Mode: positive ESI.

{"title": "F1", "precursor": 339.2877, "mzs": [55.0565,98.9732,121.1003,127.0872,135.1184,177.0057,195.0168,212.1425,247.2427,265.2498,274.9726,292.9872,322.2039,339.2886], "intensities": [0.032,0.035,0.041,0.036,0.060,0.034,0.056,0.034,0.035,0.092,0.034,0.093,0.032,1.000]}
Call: Ion formula probably C21H39O3+. Another ion of the same compound would help confirm this. Retention 2.9 min.

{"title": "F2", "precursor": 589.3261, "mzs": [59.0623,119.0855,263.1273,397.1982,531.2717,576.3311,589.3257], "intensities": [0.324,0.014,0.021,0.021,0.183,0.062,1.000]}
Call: Ion formula probably C35H45N2O6+. Another ion of the same compound would help confirm this. Retention 2.9 min.

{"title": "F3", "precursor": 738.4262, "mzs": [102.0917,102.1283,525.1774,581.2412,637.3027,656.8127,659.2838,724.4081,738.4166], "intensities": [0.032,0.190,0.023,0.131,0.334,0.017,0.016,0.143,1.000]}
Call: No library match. No formula scored well. Small ions: 102.1283 C6H16N+, 102.0917 C5H12NO+. Retention 2.7 min.

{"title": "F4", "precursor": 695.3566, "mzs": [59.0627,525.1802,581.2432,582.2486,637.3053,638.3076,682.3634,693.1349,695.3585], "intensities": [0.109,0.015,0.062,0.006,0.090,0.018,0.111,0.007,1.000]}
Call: Ion formula probably C35H57N2O8P2+. Another ion of the same compound would help confirm this. Retention 2.6 min.

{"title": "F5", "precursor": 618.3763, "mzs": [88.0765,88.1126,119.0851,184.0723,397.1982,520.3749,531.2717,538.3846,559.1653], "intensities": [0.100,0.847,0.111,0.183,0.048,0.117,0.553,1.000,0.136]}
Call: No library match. Tentative formulas, best first: C31H57NO9P+ (82% of fragment height). Small ions: 119.0851 C9H11+, 88.1126 C5H14N+. Retention 2.8 min.

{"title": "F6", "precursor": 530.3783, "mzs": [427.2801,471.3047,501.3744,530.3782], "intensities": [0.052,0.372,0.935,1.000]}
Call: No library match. Tentative formulas, best first: C27H52N3O7+ (96% of fragment height). Mass differences fit C3H9N to 471.3047. Retention 2.5 min.

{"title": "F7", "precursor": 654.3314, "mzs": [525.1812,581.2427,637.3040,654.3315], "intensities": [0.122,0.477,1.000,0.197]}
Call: [M+NH4]+ of C33H50O8P2; best candidate, uncertain: CC(C)(C)c1ccc(OP2(=O)OCC3(CO2)COP(=O)(Oc2ccc(C(C)(C)C)cc2C(C)(C)C)OC3)c(C(C)(C)C)c1. Retention 2.8 min.
Chance of each structure for C33H50O8P2 [M+NH4]+: CC(C)(C)c1ccc(OP2(=O)OCC3(CO2)COP(=O)(Oc2ccc(C(C)(C)C)cc2C(C)(C)C)OC3)c(C(C)(C)C)c1, p=63%; something else, p=37%
Annotated peaks: m/z 654.3315 C33H54NO8P2+ (precursor); m/z 637.3040 C33H51O8P2+ (NH3 lost); m/z 581.2427 C29H43O8P2+ (C4H11N lost); m/z 525.1812 C25H35O8P2+

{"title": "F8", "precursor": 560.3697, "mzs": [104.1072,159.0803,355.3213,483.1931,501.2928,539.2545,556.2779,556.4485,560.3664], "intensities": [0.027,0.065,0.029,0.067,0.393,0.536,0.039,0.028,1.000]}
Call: Ion formula C27H56NNaO7P+; adduct and structure open. Retention 2.9 min.

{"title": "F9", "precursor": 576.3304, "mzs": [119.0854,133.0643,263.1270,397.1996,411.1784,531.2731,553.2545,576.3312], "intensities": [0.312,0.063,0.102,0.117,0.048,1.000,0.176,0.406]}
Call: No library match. Tentative formulas, best first: C35H46NO6+ (86% of fragment height); C28H51NO9P+ (89% of fragment height). Under C35H46NO6+: main product ions: 531.2731 C33H39O6+, 411.1784 C24H27O6+, 397.1996 C24H29O5+, 263.1270 C15H19O4+, 133.0643 C9H9O+, 119.0854 C9H11+. Mass differences fit C2H7N to 531.2731. Retention 2.8 min.

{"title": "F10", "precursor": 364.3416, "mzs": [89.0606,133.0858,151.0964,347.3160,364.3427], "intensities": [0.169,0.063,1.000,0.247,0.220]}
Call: [M+NH4]+ of C20H42O4; probably 2-[2-(2-tetradecoxyethoxy)ethoxy]ethanol, CCCCCCCCCCCCCCOCCOCCOCCO or a near isomer. Class: Organooxygen compounds. Retention 2.8 min.
Chance of each structure for C20H42O4 [M+NH4]+: 2-[2-(2-tetradecoxyethoxy)ethoxy]ethanol, CCCCCCCCCCCCCCOCCOCCOCCO, p=72%; something else, p=28%
Annotated peaks: m/z 364.3427 C20H46NO4+ (precursor); m/z 347.3160 C20H43O4+ (NH3 lost); m/z 151.0964 C6H15O4+

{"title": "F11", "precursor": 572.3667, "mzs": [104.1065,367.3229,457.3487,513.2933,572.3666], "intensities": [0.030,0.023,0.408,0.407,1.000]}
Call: Ion formula C28H56NNaO7P+; adduct and structure open. Retention 2.6 min.

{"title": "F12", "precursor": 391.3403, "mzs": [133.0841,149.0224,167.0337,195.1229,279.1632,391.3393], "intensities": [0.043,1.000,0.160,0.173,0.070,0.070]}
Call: Ion formula C22H47O5+; adduct and structure open. A better scan would help confirm this. Retention 2.7 min.

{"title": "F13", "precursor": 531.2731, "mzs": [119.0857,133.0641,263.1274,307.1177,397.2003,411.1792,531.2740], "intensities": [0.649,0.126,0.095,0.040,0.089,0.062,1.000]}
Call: Ion formula probably C33H39O6+. Another ion of the same compound would help confirm this. Retention 2.7 min.
Annotated peaks: m/z 531.2740 C33H39O6+ (precursor); m/z 411.1792 C24H27O6+; m/z 397.2003 C24H29O5+; m/z 307.1177 C16H19O6+; m/z 263.1274 C15H19O4+; m/z 133.0641 C9H9O+; m/z 119.0857 C9H11+

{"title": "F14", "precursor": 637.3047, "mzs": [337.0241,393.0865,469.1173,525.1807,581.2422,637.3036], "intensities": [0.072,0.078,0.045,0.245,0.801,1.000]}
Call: Ion formula probably C33H51O8P2+. Another ion of the same compound would help confirm this. Retention 2.6 min.
Annotated peaks: m/z 637.3036 C33H51O8P2+ (precursor); m/z 581.2422 C29H43O8P2+ (C4H8 lost); m/z 525.1807 C25H35O8P2+; m/z 469.1173 C21H27O8P2+; m/z 393.0865 C15H23O8P2+

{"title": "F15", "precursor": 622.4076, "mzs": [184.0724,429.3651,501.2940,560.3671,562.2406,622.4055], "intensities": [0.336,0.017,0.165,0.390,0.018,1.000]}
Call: Ion formula C31H61NO9P+; adduct and structure open. A better scan would help confirm this. Retention 2.9 min.

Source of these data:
Sample: run type: pooled QC
Title: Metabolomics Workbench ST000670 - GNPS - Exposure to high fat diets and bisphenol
